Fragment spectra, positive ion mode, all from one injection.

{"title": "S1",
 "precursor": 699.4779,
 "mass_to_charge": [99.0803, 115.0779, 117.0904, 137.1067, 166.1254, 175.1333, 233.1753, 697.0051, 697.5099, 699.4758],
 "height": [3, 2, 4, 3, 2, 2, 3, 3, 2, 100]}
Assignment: Small ions: 137.1067 C8H13N2+. Formula: undetermined. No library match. RT 7.8 min.

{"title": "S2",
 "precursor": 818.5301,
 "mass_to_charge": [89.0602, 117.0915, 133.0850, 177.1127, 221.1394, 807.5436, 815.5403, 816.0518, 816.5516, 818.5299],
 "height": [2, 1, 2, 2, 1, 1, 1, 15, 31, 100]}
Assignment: Ion formula probably C46H77NO9P+. This scan alone may not settle the call. RT 7.8 min.

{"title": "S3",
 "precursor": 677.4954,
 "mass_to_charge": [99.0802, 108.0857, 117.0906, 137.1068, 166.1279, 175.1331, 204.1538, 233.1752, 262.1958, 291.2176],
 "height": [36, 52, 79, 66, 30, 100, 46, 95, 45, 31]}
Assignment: Small ions: 137.1068 C8H13N2+. Formula: undetermined. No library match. RT 7.8 min.
